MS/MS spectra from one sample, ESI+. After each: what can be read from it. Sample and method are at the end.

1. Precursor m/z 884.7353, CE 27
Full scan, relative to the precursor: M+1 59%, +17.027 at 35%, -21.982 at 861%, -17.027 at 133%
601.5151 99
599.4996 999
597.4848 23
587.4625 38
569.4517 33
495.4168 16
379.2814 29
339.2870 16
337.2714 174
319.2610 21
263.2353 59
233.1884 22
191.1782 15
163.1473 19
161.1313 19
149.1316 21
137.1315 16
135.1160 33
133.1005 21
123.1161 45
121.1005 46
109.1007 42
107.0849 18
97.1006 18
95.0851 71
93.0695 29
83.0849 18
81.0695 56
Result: Best ion formula, uncertain: C53H99NNaO7+. This ion alone may not settle the call. RT = 13.7 min.
Annotated peaks: m/z 123.1161 C9H15+; m/z 121.1005 C9H13+; m/z 109.1007 C8H13+; m/z 95.0851 C7H11+; m/z 81.0695 C6H9+

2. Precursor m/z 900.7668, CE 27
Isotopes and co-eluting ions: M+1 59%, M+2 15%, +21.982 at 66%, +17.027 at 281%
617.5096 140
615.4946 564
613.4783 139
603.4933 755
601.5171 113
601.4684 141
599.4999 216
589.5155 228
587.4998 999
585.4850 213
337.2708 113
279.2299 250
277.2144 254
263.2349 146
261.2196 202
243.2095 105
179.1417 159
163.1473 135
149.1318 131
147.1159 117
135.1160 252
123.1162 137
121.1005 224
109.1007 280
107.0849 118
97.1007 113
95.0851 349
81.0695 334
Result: Best ion formula, uncertain: C56H102NO7+. RT = 13.6 min.
Annotated peaks: m/z 617.5096 C39H69O5+; m/z 615.4946 C39H67O5+; m/z 613.4783 C39H65O5+; m/z 603.4933 C38H67O5+; m/z 601.5171 C39H69O4+; m/z 599.4999 C39H67O4+; m/z 589.5155 C38H69O4+; m/z 587.4998 C38H67O4+; m/z 585.4850 C38H65O4+; m/z 337.2708 C21H37O3+; m/z 279.2299 C18H31O2+; m/z 277.2144 C18H29O2+; m/z 263.2349 C18H31O+; m/z 261.2196 C18H29O+; m/z 243.2095 C18H27+; m/z 179.1417 C12H19O+; m/z 163.1473 C12H19+; m/z 149.1318 C11H17+; m/z 147.1159 C11H15+; m/z 135.1160 C10H15+; m/z 123.1162 C9H15+; m/z 121.1005 C9H13+; m/z 109.1007 C8H13+; m/z 107.0849 C8H11+; m/z 97.1007 C7H13+; m/z 95.0851 C7H11+; m/z 81.0695 C6H9+

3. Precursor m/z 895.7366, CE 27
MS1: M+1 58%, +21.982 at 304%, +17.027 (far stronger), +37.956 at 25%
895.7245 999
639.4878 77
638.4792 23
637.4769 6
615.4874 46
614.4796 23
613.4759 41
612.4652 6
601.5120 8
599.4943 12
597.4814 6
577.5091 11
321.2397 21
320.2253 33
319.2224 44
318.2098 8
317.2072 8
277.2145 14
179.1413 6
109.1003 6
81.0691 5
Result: Best ion formula, uncertain: C55H100NaO7+. RT = 13.7 min.
Annotated peaks: m/z 895.7245 C55H100NaO7+ precursor; m/z 639.4878 C39H68NaO5+; m/z 637.4769 C39H66NaO5+; m/z 615.4874 C37H68NaO5+; m/z 577.5091 C35H70NaO4+; m/z 109.1003 C8H13+; m/z 81.0691 C6H9+

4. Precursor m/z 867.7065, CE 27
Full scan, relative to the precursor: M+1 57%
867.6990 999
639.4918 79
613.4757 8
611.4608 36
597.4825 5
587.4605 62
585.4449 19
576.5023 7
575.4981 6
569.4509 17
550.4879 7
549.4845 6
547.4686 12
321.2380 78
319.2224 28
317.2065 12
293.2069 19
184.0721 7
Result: Best ion formula, uncertain: C53H96NaO7+. RT = 13.7 min.
Annotated peaks: m/z 867.6990 C53H96NaO7+ precursor; m/z 639.4918 C39H68NaO5+; m/z 611.4608 C37H64NaO5+

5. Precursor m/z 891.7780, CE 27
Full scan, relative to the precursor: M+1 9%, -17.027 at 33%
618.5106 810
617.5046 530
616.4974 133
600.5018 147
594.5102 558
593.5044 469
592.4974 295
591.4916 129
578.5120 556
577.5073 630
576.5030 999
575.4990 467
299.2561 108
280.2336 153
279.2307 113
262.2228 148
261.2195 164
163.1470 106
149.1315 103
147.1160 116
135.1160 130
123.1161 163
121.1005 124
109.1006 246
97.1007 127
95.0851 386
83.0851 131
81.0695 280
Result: Ion formula C55H104NO7+; adduct and structure open. What was isolated is the M+1 isotope of that ion. RT = 13.8 min

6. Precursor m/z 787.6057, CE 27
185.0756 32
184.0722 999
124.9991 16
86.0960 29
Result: Ion formula C44H85NO8P+; adduct and structure open. What was isolated is the M+1 isotope of that ion. The spectrum may be mixed. RT = 13.7 min

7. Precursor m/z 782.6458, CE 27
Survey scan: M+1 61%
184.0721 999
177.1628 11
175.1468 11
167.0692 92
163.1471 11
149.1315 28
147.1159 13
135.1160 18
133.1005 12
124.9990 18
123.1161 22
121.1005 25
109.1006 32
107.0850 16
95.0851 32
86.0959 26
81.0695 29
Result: Best ion formula, uncertain: C46H89NO6P+. This ion alone may not settle the call. RT = 13.8 min.
Annotated peaks: m/z 184.0721 C5H15NO4P+; m/z 167.0692 C9H11O3+

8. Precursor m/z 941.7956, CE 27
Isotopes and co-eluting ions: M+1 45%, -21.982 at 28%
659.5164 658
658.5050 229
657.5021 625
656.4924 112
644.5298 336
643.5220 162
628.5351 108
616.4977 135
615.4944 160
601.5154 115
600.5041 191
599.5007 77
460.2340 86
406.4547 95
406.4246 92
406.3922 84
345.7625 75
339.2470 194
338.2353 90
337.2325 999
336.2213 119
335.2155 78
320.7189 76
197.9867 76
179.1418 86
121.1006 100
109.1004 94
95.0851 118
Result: Best ion formula, uncertain: C58H105N2O7+. This ion alone may not settle the call. RT = 13.6 min.
Annotated peaks: m/z 659.5164 C41H71O6+; m/z 657.5021 C41H69O6+; m/z 656.4924 C40H66NO6+; m/z 460.2340 C25H34NO7+; m/z 339.2470 C15H35N2O6+; m/z 335.2155 C15H31N2O6+; m/z 179.1418 C12H19O+; m/z 121.1006 C9H13+; m/z 109.1004 C8H13+; m/z 95.0851 C7H11+

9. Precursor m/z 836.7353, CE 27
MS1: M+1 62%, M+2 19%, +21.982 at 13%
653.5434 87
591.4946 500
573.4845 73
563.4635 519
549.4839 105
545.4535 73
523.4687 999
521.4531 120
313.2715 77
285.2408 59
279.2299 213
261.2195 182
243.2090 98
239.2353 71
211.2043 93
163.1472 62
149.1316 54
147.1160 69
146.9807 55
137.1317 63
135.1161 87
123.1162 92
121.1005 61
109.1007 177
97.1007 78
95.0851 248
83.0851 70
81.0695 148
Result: Best ion formula, uncertain: C51H98NO7+. RT = 13.7 min.
Annotated peaks: m/z 591.4946 C37H67O5+; m/z 563.4635 C35H63O5+; m/z 549.4839 C35H65O4+; m/z 523.4687 C33H63O4+; m/z 521.4531 C33H61O4+; m/z 313.2715 C19H37O3+; m/z 285.2408 C17H33O3+; m/z 279.2299 C18H31O2+; m/z 261.2195 C18H29O+; m/z 243.2090 C18H27+; m/z 239.2353 C16H31O+; m/z 211.2043 C14H27O+; m/z 163.1472 C12H19+; m/z 149.1316 C11H17+; m/z 147.1160 C11H15+; m/z 137.1317 C10H17+; m/z 135.1161 C10H15+; m/z 123.1162 C9H15+; m/z 121.1005 C9H13+; m/z 109.1007 C8H13+; m/z 97.1007 C7H13+; m/z 95.0851 C7H11+; m/z 83.0851 C6H11+; m/z 81.0695 C6H9+

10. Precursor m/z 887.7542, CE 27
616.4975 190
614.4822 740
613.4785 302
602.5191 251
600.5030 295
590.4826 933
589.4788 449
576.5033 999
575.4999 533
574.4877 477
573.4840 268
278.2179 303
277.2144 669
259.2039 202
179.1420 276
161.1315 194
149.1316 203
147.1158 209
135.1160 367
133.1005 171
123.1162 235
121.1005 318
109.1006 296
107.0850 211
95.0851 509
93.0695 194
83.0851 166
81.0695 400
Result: Best ion formula, uncertain: C55H100NO7+. RT = 13.6 min

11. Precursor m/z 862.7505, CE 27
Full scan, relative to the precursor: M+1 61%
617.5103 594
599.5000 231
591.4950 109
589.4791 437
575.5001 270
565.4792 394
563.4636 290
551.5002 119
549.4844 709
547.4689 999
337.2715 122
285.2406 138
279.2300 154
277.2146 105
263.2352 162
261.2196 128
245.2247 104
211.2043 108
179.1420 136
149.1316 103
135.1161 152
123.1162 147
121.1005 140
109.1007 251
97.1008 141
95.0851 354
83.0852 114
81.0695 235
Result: Best ion formula, uncertain: C53H100NO7+. RT = 13.7 min.
Annotated peaks: m/z 617.5103 C39H69O5+; m/z 591.4950 C37H67O5+; m/z 589.4791 C37H65O5+; m/z 575.5001 C37H67O4+; m/z 565.4792 C35H65O5+; m/z 563.4636 C35H63O5+; m/z 551.5002 C35H67O4+; m/z 549.4844 C35H65O4+; m/z 547.4689 C35H63O4+; m/z 337.2715 C21H37O3+; m/z 285.2406 C17H33O3+; m/z 279.2300 C18H31O2+; m/z 277.2146 C18H29O2+; m/z 263.2352 C18H31O+; m/z 261.2196 C18H29O+; m/z 245.2247 C18H29+; m/z 211.2043 C14H27O+; m/z 179.1420 C12H19O+; m/z 149.1316 C11H17+; m/z 135.1161 C10H15+; m/z 123.1162 C9H15+; m/z 121.1005 C9H13+; m/z 109.1007 C8H13+; m/z 97.1008 C7H13+; m/z 95.0851 C7H11+; m/z 83.0852 C6H11+; m/z 81.0695 C6H9+

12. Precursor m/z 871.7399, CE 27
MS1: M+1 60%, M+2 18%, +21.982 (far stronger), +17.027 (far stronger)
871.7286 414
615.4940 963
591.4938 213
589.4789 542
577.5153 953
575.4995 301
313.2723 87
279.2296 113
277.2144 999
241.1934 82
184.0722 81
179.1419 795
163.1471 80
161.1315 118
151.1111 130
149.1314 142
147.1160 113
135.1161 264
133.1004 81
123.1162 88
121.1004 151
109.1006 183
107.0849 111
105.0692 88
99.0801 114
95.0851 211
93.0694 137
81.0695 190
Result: Best ion formula, uncertain: C55H99O7+. RT = 13.8 min.
Annotated peaks: m/z 871.7286 C55H99O7+ precursor; m/z 615.4940 C39H67O5+; m/z 591.4938 C37H67O5+; m/z 589.4789 C37H65O5+; m/z 577.5153 C37H69O4+; m/z 575.4995 C37H67O4+; m/z 313.2723 C19H37O3+; m/z 279.2296 C18H31O2+; m/z 277.2144 C18H29O2+; m/z 241.1934 C18H25+; m/z 179.1419 C12H19O+; m/z 163.1471 C12H19+; m/z 161.1315 C12H17+; m/z 151.1111 C10H15O+; m/z 149.1314 C11H17+; m/z 147.1160 C11H15+; m/z 135.1161 C10H15+; m/z 133.1004 C10H13+; m/z 123.1162 C9H15+; m/z 121.1004 C9H13+; m/z 109.1006 C8H13+; m/z 107.0849 C8H11+; m/z 105.0692 C8H9+; m/z 99.0801 C6H11O+; m/z 95.0851 C7H11+; m/z 93.0694 C7H9+; m/z 81.0695 C6H9+

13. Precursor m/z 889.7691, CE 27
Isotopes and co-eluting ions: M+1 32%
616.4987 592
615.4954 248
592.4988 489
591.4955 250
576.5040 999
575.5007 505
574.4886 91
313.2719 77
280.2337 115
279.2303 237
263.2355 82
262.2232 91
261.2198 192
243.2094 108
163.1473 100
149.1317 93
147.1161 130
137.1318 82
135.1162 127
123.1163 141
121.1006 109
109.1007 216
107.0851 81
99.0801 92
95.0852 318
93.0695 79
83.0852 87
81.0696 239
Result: Best ion formula, uncertain: C55H102NO7+. RT = 13.8 min

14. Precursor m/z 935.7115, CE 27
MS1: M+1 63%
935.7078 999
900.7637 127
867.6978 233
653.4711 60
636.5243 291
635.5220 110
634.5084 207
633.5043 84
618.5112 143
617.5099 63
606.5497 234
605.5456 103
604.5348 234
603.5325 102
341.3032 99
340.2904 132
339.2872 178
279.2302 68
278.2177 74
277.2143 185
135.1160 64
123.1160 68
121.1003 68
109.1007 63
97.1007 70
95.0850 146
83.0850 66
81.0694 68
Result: Best ion formula, uncertain: C57H100KO7+. RT = 13.7 min.
Annotated peaks: m/z 935.7078 C57H100KO7+ precursor; m/z 635.5220 C39H71O6+; m/z 603.5325 C39H71O4+; m/z 341.3032 C21H41O3+; m/z 339.2872 C21H39O3+; m/z 279.2302 C18H31O2+; m/z 277.2143 C18H29O2+; m/z 135.1160 C10H15+; m/z 123.1160 C9H15+; m/z 121.1003 C9H13+; m/z 109.1007 C8H13+; m/z 97.1007 C7H13+; m/z 95.0850 C7H11+; m/z 83.0850 C6H11+; m/z 81.0694 C6H9+

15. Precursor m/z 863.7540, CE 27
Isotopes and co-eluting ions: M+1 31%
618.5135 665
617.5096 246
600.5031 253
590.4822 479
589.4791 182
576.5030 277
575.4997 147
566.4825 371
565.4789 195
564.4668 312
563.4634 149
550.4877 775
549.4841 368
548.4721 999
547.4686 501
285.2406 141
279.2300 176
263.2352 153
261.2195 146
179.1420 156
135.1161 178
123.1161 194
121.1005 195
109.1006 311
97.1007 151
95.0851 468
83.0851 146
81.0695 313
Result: Best ion formula, uncertain: C53H100NO7+. RT = 13.7 min

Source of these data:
Sample origin: Helicoverpa armigera
Mass spectrometer: Thermo Fusion Tribrid Orbitrap
Run details: medium: artificial diet; treatment: artificial diet with rCanPI-7 protease inhibitor; material: whole larvae; method: positive mode; time: mid response (12-24 h); chromatography: Reversed phase; ACQUITY UPLC HSS T3 (100 x 2.1mm,1.8um)
Dataset: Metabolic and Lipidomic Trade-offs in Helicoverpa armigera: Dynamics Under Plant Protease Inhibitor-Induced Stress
